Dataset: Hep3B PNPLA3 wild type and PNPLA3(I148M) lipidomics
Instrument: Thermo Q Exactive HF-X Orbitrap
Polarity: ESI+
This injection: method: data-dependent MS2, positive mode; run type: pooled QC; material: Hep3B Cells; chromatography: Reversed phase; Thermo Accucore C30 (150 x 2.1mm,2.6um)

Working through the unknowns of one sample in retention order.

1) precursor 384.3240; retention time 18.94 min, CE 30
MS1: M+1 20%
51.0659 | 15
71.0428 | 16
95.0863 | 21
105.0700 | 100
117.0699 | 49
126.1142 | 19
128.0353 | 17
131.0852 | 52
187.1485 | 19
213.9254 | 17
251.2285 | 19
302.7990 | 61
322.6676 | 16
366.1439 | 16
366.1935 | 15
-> Unassigned.

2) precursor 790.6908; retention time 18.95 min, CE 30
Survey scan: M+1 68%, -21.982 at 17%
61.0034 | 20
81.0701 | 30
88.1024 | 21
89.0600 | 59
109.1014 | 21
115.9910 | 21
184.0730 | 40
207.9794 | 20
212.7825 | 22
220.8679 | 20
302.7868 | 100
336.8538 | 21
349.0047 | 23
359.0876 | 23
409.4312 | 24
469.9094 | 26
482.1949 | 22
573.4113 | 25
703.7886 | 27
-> Unassigned.

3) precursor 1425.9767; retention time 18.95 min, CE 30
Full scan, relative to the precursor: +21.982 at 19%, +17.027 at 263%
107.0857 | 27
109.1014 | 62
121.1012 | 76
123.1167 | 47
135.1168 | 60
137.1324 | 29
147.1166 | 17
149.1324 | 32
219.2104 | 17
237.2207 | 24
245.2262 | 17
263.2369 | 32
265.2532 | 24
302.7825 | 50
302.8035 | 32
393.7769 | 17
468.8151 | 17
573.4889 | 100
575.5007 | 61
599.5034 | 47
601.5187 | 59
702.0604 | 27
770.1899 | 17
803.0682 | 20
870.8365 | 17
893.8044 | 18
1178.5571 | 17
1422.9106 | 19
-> Best ion formula, uncertain: C79H143O17P2+. Some main peaks are unassigned, so the spectrum may be mixed.

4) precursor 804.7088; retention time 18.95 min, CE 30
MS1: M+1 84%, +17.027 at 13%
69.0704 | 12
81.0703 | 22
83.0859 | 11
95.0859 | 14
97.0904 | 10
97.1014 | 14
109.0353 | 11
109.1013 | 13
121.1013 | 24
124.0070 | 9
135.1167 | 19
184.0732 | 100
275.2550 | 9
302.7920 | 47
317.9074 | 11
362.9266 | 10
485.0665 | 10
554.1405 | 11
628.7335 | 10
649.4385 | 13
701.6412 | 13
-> No annotation.

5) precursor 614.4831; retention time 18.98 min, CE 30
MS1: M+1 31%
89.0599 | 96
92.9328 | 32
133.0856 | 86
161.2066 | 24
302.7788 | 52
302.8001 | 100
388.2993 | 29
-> Best ion formula, uncertain: C31H68NO10+.

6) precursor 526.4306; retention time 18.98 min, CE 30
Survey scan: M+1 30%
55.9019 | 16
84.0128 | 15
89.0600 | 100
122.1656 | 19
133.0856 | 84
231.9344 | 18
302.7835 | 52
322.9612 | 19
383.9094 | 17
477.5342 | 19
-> Best ion formula, uncertain: C27H60NO8+. Estimated probability 0.55.

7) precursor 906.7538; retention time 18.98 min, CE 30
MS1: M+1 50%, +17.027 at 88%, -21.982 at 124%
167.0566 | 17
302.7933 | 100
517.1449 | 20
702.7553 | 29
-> Best ion formula, uncertain: C58H100NO6+. A better scan would help confirm this. Some main peaks are unassigned, so the spectrum may be mixed.

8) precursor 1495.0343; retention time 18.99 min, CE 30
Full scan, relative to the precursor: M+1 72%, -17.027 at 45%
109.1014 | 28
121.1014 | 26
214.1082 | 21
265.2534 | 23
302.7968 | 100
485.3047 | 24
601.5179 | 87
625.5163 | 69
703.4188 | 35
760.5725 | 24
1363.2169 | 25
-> Best ion formula, uncertain: C83H150NO17P2+. Some main peaks are unassigned, so the spectrum may be mixed.

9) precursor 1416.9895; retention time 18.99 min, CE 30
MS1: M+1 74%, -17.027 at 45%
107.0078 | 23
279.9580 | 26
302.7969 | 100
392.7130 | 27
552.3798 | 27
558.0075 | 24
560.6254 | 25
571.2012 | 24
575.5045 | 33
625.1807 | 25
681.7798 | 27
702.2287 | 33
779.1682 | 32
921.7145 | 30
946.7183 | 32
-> Best ion formula, uncertain: C77H144NO17P2+. A better scan would help confirm this. Some main peaks are unassigned, so the spectrum may be mixed.

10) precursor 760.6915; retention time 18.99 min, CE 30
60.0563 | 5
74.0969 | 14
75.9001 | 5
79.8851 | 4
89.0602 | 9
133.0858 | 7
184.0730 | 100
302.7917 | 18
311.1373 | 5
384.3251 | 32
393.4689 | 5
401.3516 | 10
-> Unknown. The spectrum may be mixed.

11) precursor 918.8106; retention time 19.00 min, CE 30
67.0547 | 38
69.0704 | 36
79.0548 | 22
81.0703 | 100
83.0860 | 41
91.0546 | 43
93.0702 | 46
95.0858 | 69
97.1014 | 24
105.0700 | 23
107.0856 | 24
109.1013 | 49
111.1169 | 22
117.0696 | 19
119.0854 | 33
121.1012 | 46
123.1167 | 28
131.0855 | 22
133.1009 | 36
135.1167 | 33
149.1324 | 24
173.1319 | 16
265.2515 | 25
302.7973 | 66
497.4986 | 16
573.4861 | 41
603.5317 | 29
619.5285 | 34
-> Best ion formula, uncertain: C57H108NO7+. The spectrum may be mixed.
Peak assignments: 67.0547 = C5H7+; 69.0704 = C5H9+; 79.0548 = C6H7+; 81.0703 = C6H9+; 83.0860 = C6H11+; 91.0546 = C7H7+; 93.0702 = C7H9+; 95.0858 = C7H11+; 97.1014 = C7H13+; 105.0700 = C8H9+; 107.0856 = C8H11+; 109.1013 = C8H13+; 111.1169 = C8H15+; 117.0696 = C9H9+; 119.0854 = C9H11+; 121.1012 = C9H13+; 123.1167 = C9H15+; 131.0855 = C10H11+; 133.1009 = C10H13+; 135.1167 = C10H15+; 149.1324 = C11H17+; 173.1319 = C13H17+

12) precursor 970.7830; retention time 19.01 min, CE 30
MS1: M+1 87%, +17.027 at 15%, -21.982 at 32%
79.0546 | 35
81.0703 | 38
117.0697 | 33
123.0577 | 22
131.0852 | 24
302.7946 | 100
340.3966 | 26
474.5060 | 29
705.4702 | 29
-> Best ion formula, uncertain: C63H104NO6+.

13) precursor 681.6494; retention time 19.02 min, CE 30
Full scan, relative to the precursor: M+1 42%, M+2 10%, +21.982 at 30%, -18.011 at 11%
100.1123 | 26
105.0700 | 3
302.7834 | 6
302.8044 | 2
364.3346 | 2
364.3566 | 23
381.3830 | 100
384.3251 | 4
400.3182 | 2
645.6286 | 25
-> Composition C42H85N2O4+; not identified further.

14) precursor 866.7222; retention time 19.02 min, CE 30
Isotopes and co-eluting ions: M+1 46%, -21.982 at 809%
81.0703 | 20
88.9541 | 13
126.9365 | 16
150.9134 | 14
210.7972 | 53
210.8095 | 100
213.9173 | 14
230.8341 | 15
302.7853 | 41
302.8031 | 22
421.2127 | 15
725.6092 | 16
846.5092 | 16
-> Composition C55H96NO6+; not identified further. A better scan would help confirm this. Some main peaks are unassigned, so the spectrum may be mixed.

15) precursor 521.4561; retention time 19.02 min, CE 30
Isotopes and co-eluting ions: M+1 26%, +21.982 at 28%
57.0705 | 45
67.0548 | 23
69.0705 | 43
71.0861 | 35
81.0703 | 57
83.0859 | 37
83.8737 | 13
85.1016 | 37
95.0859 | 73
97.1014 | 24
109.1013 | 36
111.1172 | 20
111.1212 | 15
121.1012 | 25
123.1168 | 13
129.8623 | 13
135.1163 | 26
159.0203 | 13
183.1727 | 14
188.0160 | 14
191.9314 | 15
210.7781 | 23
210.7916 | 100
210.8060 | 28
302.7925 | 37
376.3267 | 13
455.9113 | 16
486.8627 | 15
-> Composition C33H61O4+; not identified further. Likely class: Glycerolipids. Estimated probability 1.00.
Peak assignments: 57.0705 = C4H9+; 67.0548 = C5H7+; 69.0705 = C5H9+; 71.0861 = C5H11+; 81.0703 = C6H9+; 83.0859 = C6H11+; 85.1016 = C6H13+; 95.0859 = C7H11+; 97.1014 = C7H13+; 109.1013 = C8H13+; 111.1172 = C8H15+; 121.1012 = C9H13+; 123.1168 = C9H15+; 135.1163 = C10H15+

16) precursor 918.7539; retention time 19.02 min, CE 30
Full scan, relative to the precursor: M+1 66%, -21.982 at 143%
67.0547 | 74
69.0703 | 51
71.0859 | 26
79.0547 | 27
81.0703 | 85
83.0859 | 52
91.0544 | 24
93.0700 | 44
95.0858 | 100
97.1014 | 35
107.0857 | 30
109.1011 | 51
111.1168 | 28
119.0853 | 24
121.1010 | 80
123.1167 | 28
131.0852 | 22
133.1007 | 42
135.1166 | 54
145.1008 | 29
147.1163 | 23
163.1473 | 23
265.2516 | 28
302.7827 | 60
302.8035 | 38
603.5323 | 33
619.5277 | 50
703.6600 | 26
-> Best ion formula, uncertain: C59H100NO6+.
Peak assignments: 67.0547 = C5H7+; 69.0703 = C5H9+; 71.0859 = C5H11+; 79.0547 = C6H7+; 81.0703 = C6H9+; 83.0859 = C6H11+; 91.0544 = C7H7+; 93.0700 = C7H9+; 95.0858 = C7H11+; 97.1014 = C7H13+; 107.0857 = C8H11+; 109.1011 = C8H13+; 111.1168 = C8H15+; 119.0853 = C9H11+; 121.1010 = C9H13+; 123.1167 = C9H15+; 131.0852 = C10H11+; 133.1007 = C10H13+; 135.1166 = C10H15+; 145.1008 = C11H13+; 147.1163 = C11H15+; 703.6600 = C46H87O4+

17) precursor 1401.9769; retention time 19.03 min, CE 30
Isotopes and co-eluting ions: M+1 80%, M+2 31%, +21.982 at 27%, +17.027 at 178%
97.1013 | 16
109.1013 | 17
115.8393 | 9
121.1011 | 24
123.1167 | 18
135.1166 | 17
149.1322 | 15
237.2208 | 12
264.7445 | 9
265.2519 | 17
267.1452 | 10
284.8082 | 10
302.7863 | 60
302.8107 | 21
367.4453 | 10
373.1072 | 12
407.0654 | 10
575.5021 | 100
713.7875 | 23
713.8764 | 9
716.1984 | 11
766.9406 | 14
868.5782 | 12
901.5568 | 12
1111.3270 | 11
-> Best ion formula, uncertain: C77H143O17P2+. Some main peaks are unassigned, so the spectrum may be mixed.

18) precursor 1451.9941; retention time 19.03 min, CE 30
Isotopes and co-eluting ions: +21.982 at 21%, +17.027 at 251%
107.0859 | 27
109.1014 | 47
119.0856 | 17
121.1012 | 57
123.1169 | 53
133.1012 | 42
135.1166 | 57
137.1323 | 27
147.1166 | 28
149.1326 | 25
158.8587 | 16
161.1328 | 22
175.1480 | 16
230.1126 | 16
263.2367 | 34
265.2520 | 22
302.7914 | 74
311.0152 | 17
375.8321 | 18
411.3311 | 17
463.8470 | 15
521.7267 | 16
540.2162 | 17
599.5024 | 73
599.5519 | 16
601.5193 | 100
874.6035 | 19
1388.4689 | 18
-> Best ion formula, uncertain: C81H145O17P2+. Estimated probability 0.54.
Peak assignments: 107.0859 = C8H11+; 109.1014 = C8H13+; 119.0856 = C9H11+; 121.1012 = C9H13+; 123.1169 = C9H15+; 133.1012 = C10H13+; 135.1166 = C10H15+; 137.1323 = C10H17+; 147.1166 = C11H15+; 149.1326 = C11H17+; 161.1328 = C12H17+; 175.1480 = C13H19+; 263.2367 = C18H31O+

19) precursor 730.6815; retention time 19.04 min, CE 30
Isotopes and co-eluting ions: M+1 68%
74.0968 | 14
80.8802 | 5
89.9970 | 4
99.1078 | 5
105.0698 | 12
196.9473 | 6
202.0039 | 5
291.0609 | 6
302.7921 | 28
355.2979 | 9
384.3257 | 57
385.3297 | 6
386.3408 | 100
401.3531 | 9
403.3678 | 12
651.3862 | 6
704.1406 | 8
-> Not annotated.
